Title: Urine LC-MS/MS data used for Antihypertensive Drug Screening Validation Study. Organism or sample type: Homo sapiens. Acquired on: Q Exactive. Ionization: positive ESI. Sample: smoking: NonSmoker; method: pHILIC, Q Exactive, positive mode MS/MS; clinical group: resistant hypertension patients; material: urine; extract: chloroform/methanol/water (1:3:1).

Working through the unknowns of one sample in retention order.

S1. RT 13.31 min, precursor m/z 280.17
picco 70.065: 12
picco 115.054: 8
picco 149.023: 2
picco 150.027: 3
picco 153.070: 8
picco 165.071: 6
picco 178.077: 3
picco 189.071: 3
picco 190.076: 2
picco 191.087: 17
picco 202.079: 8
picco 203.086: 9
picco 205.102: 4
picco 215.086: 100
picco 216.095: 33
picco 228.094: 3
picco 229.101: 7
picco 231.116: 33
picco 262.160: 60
By mass alone: 153.070 C12H9+, 115.054 C9H7+, 70.065 C4H8N+.

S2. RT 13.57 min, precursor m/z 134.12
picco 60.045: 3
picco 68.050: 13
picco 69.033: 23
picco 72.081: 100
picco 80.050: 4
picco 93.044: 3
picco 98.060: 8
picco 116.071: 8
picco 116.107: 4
Unknown.

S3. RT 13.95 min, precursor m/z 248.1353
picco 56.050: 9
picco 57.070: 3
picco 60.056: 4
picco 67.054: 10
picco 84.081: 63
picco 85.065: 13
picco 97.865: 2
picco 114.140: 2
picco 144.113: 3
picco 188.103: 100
By mass alone: 85.065 C5H9O+, 84.081 C5H10N+, 67.054 C5H7+, 56.050 C3H6N+. Often a marker: 84.081 (lysine or pipecolate immonium); isomers are possible.

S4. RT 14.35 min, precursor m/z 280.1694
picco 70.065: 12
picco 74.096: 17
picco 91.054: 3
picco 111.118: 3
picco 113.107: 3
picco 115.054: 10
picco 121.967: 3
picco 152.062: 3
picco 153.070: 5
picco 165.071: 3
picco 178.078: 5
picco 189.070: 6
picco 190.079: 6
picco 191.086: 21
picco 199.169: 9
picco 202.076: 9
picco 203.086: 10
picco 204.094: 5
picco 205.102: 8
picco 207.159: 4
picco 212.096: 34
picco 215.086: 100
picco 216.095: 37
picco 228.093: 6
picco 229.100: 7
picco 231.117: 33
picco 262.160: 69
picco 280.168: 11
By mass alone: 153.070 C12H9+, 115.054 C9H7+, 74.096 C4H12N+, 70.065 C4H8N+.

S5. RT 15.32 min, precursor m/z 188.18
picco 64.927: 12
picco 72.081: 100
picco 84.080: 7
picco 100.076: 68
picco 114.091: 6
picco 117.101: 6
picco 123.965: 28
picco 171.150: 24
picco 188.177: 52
Not annotated.

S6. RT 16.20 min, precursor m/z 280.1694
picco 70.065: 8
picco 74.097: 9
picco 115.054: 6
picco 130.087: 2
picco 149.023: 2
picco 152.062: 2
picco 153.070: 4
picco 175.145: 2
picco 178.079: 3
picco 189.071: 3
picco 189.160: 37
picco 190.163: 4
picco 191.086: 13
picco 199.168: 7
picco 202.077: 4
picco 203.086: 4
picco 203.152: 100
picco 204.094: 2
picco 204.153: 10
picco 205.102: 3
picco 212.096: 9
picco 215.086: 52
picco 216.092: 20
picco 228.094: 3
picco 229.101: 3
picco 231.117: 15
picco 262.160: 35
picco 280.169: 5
By mass alone: 115.054 C9H7+, 74.097 C4H12N+, 70.065 C4H8N+.

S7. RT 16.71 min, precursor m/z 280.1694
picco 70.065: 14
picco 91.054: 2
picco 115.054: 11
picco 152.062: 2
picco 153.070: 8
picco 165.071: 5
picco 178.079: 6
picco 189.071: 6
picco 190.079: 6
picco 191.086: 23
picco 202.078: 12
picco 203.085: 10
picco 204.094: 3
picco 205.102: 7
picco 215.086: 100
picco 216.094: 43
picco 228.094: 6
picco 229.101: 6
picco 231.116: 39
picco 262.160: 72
By mass alone: 153.070 C12H9+, 115.054 C9H7+, 70.065 C4H8N+.

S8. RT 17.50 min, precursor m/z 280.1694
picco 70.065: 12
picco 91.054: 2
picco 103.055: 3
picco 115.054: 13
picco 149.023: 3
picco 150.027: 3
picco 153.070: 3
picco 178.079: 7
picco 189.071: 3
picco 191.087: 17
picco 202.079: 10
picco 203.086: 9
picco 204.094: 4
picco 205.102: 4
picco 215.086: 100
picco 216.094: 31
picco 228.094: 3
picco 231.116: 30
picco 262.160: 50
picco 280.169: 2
By mass alone: 115.054 C9H7+, 70.065 C4H8N+.

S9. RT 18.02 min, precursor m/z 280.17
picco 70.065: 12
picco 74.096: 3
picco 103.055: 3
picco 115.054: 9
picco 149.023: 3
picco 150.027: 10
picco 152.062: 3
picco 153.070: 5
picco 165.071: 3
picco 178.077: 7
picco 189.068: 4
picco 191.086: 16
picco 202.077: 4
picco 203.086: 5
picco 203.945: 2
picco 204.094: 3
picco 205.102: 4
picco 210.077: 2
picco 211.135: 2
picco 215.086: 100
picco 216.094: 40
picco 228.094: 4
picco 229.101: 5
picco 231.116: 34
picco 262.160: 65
By mass alone: 115.054 C9H7+, 70.065 C4H8N+.

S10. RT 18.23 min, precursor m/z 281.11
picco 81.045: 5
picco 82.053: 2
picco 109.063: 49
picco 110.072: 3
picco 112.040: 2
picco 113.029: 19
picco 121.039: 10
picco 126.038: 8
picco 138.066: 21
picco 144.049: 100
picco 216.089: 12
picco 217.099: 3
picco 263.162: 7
By mass alone: 138.066 C6H8N3O+, 81.045 C4H5N2+.

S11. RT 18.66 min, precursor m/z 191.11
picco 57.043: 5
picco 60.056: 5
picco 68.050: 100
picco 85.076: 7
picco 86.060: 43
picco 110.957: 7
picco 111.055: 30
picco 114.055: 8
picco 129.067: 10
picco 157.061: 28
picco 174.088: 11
No confident match or formula.

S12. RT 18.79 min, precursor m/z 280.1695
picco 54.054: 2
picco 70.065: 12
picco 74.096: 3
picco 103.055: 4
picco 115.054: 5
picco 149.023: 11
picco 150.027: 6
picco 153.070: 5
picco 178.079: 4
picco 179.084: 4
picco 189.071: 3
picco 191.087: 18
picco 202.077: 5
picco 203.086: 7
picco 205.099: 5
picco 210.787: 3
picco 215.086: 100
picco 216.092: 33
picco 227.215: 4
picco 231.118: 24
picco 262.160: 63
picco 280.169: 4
By mass alone: 153.070 C12H9+, 115.054 C9H7+, 70.065 C4H8N+.

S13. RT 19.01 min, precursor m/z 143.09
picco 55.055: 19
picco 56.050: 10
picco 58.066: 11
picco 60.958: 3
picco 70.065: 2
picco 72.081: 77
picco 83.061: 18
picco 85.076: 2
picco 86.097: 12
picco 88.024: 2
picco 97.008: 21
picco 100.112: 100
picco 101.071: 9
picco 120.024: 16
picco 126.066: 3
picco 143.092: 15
By mass alone: 55.055 C4H7+.

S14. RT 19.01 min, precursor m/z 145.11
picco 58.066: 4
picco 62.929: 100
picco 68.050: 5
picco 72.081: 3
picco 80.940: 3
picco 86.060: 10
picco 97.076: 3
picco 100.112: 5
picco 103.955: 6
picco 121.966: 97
Reads as inorganic or metal-containing ion. Confidence 0.80.

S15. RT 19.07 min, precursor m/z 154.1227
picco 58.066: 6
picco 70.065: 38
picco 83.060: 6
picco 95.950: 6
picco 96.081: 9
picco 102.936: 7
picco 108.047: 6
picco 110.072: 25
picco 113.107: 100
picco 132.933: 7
By mass alone: 96.081 C6H10N+, 83.060 C4H7N2+, 70.065 C4H8N+, 58.066 C3H8N+. Often a marker: 70.065 (proline immonium); isomers are possible.

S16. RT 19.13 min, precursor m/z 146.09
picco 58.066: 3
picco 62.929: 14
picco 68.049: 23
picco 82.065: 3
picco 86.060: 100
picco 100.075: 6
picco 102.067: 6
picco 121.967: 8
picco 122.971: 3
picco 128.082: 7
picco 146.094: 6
By mass alone: 102.067 C3H8N3O+.

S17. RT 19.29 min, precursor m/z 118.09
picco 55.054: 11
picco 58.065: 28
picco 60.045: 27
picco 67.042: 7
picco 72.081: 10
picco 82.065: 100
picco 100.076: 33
No annotation.

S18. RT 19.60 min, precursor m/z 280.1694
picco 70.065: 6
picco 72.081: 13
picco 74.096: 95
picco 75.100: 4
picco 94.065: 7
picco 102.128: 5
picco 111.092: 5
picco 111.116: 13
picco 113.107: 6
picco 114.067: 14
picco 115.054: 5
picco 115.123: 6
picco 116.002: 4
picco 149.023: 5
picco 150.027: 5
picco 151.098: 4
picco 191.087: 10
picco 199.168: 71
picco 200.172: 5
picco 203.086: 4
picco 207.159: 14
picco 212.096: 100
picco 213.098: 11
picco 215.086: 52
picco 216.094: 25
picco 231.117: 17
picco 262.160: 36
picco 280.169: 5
By mass alone: 115.123 C6H15N2+, 113.107 C6H13N2+, 111.116 C8H15+, 94.065 C6H8N+, 74.096 C4H12N+, 72.081 C4H10N+, 70.065 C4H8N+.

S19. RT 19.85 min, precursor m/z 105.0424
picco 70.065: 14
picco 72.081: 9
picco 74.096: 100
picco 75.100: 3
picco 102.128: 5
No confident match or formula.
